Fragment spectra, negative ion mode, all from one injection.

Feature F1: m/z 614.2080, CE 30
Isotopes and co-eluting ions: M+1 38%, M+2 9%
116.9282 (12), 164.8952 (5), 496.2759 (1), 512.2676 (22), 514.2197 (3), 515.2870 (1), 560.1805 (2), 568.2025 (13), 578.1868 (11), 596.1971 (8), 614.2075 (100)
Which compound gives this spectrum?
Ion formula probably C26H41NNaO10S2-. This ion alone may not settle the call. tR 259 s.

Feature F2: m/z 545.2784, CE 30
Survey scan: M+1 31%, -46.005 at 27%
96.9598 (1, HO4S-), 297.1175 (1), 545.2771 (100, C27H45O9S- precursor)
What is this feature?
Composition C27H45O9S-; not identified further. A better scan would help confirm this. Confidence 0.96. tR 259 s.

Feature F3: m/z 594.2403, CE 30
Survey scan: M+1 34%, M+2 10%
514.2824 (100, C26H44NO7S- loss of SO3), 515.2867 (7)
Identity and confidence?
Ion C26H44NO10S2-, likely [M-H]- of C26H45NO10S2; structure open. Likely class: Steroids and steroid derivatives. Confidence 0.89. tR 259 s.
Candidates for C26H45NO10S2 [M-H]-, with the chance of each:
CC(CCC(=O)NCCS(=O)(=O)O)C1CCC2C3C(OS(=O)(=O)O)CC4CC(O)CCC4(C)C3CC(O)C12C, p=12%
CC(CCC(=O)NCCS(=O)(=O)O)C1CCC2C3C(OS(=O)(=O)O)C(O)C4CC(O)CCC4(C)C3CCC12C, p=10%
3-Sulfocholyltaurine, CC(CCC(=O)NCCS(=O)(=O)O)C1CCC2C3C(O)CC4CC(OS(=O)(=O)O)CCC4(C)C3CC(O)C12C, p=10%
not listed, p=68%

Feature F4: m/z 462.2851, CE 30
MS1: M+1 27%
61.9884 (5), 74.0247 (100, C2H4NO2-), 78.9591 (11), 79.9574 (5), 80.9651 (10), 96.9599 (24), 99.0449 (18, C5H7O2-), 100.0484 (4), 152.9959 (13), 171.0060 (11), 373.1764 (10), 419.2430 (54, C24H35O6- loss of C2H5N)
Best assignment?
Ion formula probably C26H40NO6-. Confidence 0.51. tR 260 s.

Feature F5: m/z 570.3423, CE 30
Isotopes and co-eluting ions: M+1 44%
163.0397 (1, C9H7O3-), 180.0663 (13, C9H10NO3-), 464.3004 (2, C26H42NO6- loss of C7H6O), 526.3539 (3, C32H48NO5- loss of CO2), 535.3384 (1), 570.3412 (100, C33H48NO7- precursor)
What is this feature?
[M-H]- of C33H49NO7; probably Tyr-CA, CC(CCC(=O)NC(Cc1ccc(O)cc1)C(=O)O)C1CCC2C3C(O)CC4CC(O)CCC4(C)C3CC(O)C12C or a near isomer. Likely class: Steroids and steroid derivatives. Confidence 0.88. tR 260 s.
Candidates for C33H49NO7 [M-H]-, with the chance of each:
Tyr-CA, CC(CCC(=O)NC(Cc1ccc(O)cc1)C(=O)O)C1CCC2C3C(O)CC4CC(O)CCC4(C)C3CC(O)C12C, p=10%
Tyr-aMCA, CC(CCC(=O)NC(Cc1ccc(O)cc1)C(=O)O)C1CCC2C3C(O)C(O)C4CC(O)CCC4(C)C3CCC12C (in silico), p=5%
CC(CCC(=O)NC(Cc1ccc(O)cc1)C(=O)O)C1C(O)CC2C3C(O)CC4CC(O)CCC4(C)C3CCC21C (in silico), p=3%
not listed, p=82%

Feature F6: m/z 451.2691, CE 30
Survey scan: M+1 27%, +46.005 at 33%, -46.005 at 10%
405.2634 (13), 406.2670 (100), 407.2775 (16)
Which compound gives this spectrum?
Composition C25H39O7-; not identified further. A better scan would help confirm this. Some main peaks are unassigned, so the spectrum may be mixed. tR 261 s.

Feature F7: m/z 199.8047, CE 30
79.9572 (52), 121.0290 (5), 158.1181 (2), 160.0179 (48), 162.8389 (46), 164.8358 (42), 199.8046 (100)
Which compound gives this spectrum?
Likely inorganic or metal-containing ion. Confidence 0.80. tR 261 s.

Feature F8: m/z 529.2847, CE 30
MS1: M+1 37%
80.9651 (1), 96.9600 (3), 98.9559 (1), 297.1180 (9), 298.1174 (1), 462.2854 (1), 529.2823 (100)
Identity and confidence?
Ion formula probably C27H47O6P2-. This ion alone may not settle the call. Confidence 0.52. tR 261 s.

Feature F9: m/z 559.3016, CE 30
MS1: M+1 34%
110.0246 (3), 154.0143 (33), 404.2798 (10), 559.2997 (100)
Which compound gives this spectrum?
Tentative formulas, best first: C30H43N2O8- (score 0.82, explains 82%). Top candidate: [M-H]- of C30H44N2O8. Under C30H43N2O8-: fragment formulas: 404.2798 C24H38NO4-, 154.0143 C6H4NO4-, 110.0246 C5H4NO2-. tR 261 s.

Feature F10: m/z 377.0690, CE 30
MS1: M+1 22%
79.9572 (9), 80.9651 (4, HO3S-), 297.1126 (82, C18H17O4- loss of SO3), 377.0693 (100, C18H17O7S- precursor)
What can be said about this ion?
Ion C18H17O7S-, likely [M-H]- of C18H18O7S; structure open. Confidence 0.89. tR 262 s.

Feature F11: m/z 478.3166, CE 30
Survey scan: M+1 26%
78.9592 (1), 88.0402 (8, C3H6NO2-), 152.9957 (2), 171.0059 (2), 297.1167 (1), 404.2551 (1, C24H36O5-•), 478.3152 (100, C27H44NO6- precursor)
Annotation?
[M-H]- of C27H45NO6; a weak lead is Ala-CA, CC(NC(=O)CCC(C)C1CCC2C3C(O)CC4CC(O)CCC4(C)C3CC(O)C12C)C(=O)O or something close to it. Likely class: Steroids and steroid derivatives. Confidence 0.66. tR 262 s.
Candidates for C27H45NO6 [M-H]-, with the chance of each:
Cholylsarcosine, CC(CCC(=O)N(C)CC(=O)O)C1CCC2C3C(O)CC4CC(O)CCC4(C)C3CC(O)C12C, p=10%
Ala-CA, CC(NC(=O)CCC(C)C1CCC2C3C(O)CC4CC(O)CCC4(C)C3CC(O)C12C)C(=O)O, p=9%
not listed, p=81%

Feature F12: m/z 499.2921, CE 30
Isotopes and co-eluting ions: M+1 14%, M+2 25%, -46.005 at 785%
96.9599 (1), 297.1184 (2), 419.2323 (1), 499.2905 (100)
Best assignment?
Ion formula probably C26H44NO6S-. The selected precursor is its M+1 isotope peak. tR 263 s.

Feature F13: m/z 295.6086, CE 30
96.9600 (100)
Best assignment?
Likely inorganic or metal-containing ion. Confidence 0.80. tR 263 s.

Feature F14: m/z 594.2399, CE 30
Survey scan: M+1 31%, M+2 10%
514.2832 (100, C26H44NO7S- loss of SO3), 515.2875 (7), 594.2369 (9, C26H44NO10S2- precursor)
What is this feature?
Ion formula probably C26H44NO10S2-. Confidence 0.81. tR 264 s.

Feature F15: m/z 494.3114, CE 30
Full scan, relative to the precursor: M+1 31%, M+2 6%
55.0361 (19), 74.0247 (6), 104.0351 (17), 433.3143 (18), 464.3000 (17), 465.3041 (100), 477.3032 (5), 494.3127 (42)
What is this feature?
Ion formula probably C27H44NO7-. Some main peaks are unassigned, so the spectrum may be mixed. tR 264 s.

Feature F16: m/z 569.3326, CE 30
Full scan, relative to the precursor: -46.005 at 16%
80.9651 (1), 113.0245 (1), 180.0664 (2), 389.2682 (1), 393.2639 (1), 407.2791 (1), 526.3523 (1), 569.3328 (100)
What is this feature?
Ion formula probably C30H49O10-. A better scan would help confirm this. tR 264 s.

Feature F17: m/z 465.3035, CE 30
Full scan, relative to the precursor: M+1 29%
73.0294 (1, C3H5O2-), 74.0248 (1), 78.9589 (1), 80.9649 (1, HO3S-), 96.9600 (7, HO4S-), 100.9333 (2), 152.9956 (2), 171.0060 (1), 419.2430 (3), 465.3037 (100, C27H45O4S- precursor)
Which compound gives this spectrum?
[M-H]- of C27H46O4S; probably cholesterol sulfate, CC(C)CCCC(C)C1CCC2C3CC=C4CC(OS(=O)(=O)O)CCC4(C)C3CCC12C or a near isomer. Likely class: Steroids and steroid derivatives. Confidence 0.77. tR 264 s.

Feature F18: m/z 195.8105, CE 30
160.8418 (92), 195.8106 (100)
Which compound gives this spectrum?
Likely inorganic or metal-containing ion. A better scan would help confirm this. Confidence 0.78. tR 265 s.

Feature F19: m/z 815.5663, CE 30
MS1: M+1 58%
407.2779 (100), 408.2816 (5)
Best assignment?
Composition C48H79O10-; not identified further. tR 265 s.

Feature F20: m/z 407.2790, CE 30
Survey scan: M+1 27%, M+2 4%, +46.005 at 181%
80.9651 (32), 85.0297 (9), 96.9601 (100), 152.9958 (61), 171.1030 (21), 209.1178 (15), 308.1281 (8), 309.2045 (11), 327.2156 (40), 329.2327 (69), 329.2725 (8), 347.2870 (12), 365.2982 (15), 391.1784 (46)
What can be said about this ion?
Composition C24H39O5-; not identified further. A better scan would help confirm this. Some main peaks are unassigned, so the spectrum may be mixed. tR 266 s.

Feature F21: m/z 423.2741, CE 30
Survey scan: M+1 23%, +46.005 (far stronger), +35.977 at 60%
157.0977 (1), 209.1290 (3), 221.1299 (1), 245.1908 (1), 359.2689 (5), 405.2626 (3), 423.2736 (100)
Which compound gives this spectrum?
Ion formula probably C24H39O6-. This ion alone may not settle the call. tR 267 s.

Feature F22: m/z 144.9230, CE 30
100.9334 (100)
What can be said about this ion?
Likely inorganic or metal-containing ion. A better scan would help confirm this. Confidence 0.78. tR 267 s.

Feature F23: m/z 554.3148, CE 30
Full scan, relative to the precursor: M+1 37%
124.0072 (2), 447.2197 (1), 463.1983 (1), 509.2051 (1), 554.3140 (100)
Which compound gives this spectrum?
Ion C29H48NO7S-, likely [M-H]- of C29H49NO7S; structure open. tR 267 s.

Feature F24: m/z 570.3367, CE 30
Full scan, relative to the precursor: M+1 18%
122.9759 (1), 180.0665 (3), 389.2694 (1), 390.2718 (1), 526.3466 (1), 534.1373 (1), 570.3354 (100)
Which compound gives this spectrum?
Ion formula probably C30H49O10-. The selected precursor is its M+1 isotope peak. tR 268 s.

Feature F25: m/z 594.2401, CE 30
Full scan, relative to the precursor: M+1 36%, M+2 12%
514.2828 (100, C26H44NO7S- loss of SO3), 515.2863 (8)
Which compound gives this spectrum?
Ion C26H44NO10S2-, likely [M-H]- of C26H45NO10S2; structure open. Likely class: Steroids and steroid derivatives. Confidence 0.89. tR 268 s.
Candidates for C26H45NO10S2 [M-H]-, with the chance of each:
CC(CCC(=O)NCCS(=O)(=O)O)C1CCC2C3C(OS(=O)(=O)O)CC4CC(O)CCC4(C)C3CC(O)C12C, p=12%
CC(CCC(=O)NCCS(=O)(=O)O)C1CCC2C3C(OS(=O)(=O)O)C(O)C4CC(O)CCC4(C)C3CCC12C, p=10%
3-Sulfocholyltaurine, CC(CCC(=O)NCCS(=O)(=O)O)C1CCC2C3C(O)CC4CC(OS(=O)(=O)O)CCC4(C)C3CC(O)C12C, p=10%
not listed, p=68%

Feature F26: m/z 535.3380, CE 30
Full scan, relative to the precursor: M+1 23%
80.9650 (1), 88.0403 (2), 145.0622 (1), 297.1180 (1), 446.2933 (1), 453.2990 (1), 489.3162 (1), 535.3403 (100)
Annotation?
Composition C29H47N2O7-; not identified further. A better scan would help confirm this. tR 268 s.

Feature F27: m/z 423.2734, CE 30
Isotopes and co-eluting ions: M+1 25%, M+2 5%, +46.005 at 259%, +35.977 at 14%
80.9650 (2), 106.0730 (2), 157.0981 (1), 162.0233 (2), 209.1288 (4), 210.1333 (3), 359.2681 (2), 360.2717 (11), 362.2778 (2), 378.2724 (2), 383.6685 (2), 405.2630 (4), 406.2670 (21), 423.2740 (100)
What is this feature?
Mass differences fit H2O to 405.2630. tR 269 s.

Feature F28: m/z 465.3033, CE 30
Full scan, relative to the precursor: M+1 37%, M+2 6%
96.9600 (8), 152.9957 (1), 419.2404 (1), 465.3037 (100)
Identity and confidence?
Composition C26H42NO6-; not identified further. The selected precursor is its M+1 isotope peak. tR 269 s.

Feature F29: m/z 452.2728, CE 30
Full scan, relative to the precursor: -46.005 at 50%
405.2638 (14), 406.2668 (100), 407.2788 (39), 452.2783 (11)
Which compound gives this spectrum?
Composition C25H39O7-; not identified further. The selected precursor is its M+1 isotope peak. tR 270 s.

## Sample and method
Species: Mus musculus
Acquired on: Thermo Orbitrap Exploris 120
Material: ileal contents
Extract: 80% methanol-water
Dose: 0 mg/kg
Time: 8 weeks
Strain: C57BL/6J
Treatment: saline control (gavage)
Project: High fluoride exposure disrupts the intestinal microbiota and induces intestinal barrier damage
